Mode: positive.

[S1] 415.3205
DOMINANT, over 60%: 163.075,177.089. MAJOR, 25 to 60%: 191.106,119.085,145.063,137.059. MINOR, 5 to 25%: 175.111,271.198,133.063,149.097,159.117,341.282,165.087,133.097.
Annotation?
Tentative composition C27H43O3+. Eluted at 8.9 min.
Peaks: 341.282 C24H37O+ (C3H6O2 lost); 191.106 C12H15O2+; 177.089 C11H13O2+; 175.111 C12H15O+; 163.075 C10H11O2+; 159.117 C12H15+; 149.097 C10H13O+; 145.063 C10H9O+; 137.059 C8H9O2+; 133.063 C9H9O+; 119.085 C9H11+

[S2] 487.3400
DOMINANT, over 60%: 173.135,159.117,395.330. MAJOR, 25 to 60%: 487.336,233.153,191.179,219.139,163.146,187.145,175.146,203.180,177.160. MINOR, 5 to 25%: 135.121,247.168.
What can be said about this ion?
Tentative composition C30H47O5+. Eluted at 8.9 min.
Peaks: 487.336 C30H47O5+ (precursor); 395.330 C28H43O+ (C2H4O4 lost); 247.168 C16H23O2+; 233.153 C15H21O2+; 219.139 C14H19O2+; 203.180 C15H23+; 191.179 C14H23+; 175.146 C13H19+; 159.117 C12H15+

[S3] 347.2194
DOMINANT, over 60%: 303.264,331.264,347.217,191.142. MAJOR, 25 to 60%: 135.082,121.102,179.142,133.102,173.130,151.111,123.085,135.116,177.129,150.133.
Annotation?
Tentative composition C21H31O4+. This scan alone may not settle the call. Eluted at 9.0 min.
Peaks: 191.142 C13H19O+; 179.142 C12H19O+; 177.129 C12H17O+; 173.130 C13H17+; 151.111 C10H15O+; 135.116 C10H15+; 135.082 C9H11O+; 133.102 C10H13+; 121.102 C9H13+

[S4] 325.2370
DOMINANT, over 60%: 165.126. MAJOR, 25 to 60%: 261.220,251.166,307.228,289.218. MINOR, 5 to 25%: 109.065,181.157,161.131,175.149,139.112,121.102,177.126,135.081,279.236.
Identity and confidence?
Tentative composition C19H33O4+. This scan alone may not settle the call. Eluted at 9.0 min.
Peaks: 307.228 C19H31O3+ (H2O lost); 289.218 C19H29O2+ (2 H2O lost); 261.220 C18H29O+ (CH2O2 + H2O lost); 251.166 C15H23O3+ (C4H10O lost); 181.157 C12H21O+; 177.126 C12H17O+; 175.149 C13H19+; 165.126 C11H17O+; 161.131 C12H17+; 139.112 C9H15O+; 135.081 C9H11O+; 121.102 C9H13+; 109.065 C7H9O+

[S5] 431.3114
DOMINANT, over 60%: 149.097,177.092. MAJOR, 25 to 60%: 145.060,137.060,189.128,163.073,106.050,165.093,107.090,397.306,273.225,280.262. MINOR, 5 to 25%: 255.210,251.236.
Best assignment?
Likely formula C22H42N2O6 ([M+H]+, ion C22H43N2O6+). Likely class: Carboxylic acids and derivatives. This scan alone may not settle the call. Eluted at 9.3 min.
Peaks: 280.262 C18H34NO+; 255.210 C19H27+; 251.236 C17H31O+; 189.128 C13H17O+; 177.092 C11H13O2+; 163.073 C5H11N2O4+; 149.097 C10H13O+; 145.060 C5H9N2O3+; 137.060 C8H9O2+; 106.050 C3H8NO3+
Possible structures for C22H42N2O6 [M+H]+ (probability): 0.24 N-3-hydroxy-13-methyl-hexadecanoyl glycyl-serine, CC(C)CCCCCCCCCCCC(O)CC(=O)NCC(=O)NC(CO)C(=O)O; 0.04 CCCCCCCCCCCCCCC(O)CC(=O)NCC(=O)NC(CO)C(=O)O (in silico); 0.72 something else

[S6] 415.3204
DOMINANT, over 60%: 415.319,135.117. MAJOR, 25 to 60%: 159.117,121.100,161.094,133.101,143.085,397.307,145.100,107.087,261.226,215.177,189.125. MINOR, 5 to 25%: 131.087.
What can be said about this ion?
Tentative composition C27H43O3+. Eluted at 9.3 min.
Peaks: 415.319 C27H43O3+ (precursor); 397.307 C27H41O2+ (H2O lost); 215.177 C16H23+; 161.094 C11H13O+; 159.117 C12H15+; 145.100 C11H13+; 143.085 C11H11+; 135.117 C10H15+; 133.101 C10H13+; 131.087 C10H11+; 121.100 C9H13+; 107.087 C8H11+

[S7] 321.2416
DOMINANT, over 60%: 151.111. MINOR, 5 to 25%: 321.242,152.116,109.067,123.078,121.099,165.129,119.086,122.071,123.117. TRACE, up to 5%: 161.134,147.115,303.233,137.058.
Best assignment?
Tentatively 11-(3,4-dimethyl-5-propylfuran-2-yl)undec-10-enoic acid, CCCc1oc(C=CCCCCCCCCC(=O)O)c(C)c1C or a related isomer (C20H32O3, [M+H]+). Eluted at 9.4 min.
Peaks: 321.242 C20H33O3+ (precursor); 165.129 C11H17O+; 161.134 C12H17+; 151.111 C10H15O+; 147.115 C11H15+; 123.117 C9H15+; 123.078 C8H11O+; 121.099 C9H13+; 119.086 C9H11+; 109.067 C7H9O+
Possible structures for C20H32O3 [M+H]+ (probability): 0.57 11-(3,4-dimethyl-5-propylfuran-2-yl)undec-10-enoic acid, CCCc1oc(C=CCCCCCCCCC(=O)O)c(C)c1C; 0.43 something else

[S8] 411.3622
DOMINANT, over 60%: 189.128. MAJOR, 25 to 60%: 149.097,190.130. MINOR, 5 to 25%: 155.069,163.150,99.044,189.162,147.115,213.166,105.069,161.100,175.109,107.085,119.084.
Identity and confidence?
Tentative composition C29H47O+. Eluted at 9.4 min.

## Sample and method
Source: Homo sapiens
Instrument: maXis
Study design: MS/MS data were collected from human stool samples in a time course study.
Material: stool
Method: maXis instrument, MS/MS
Project: Human Stool Study from Human Stool
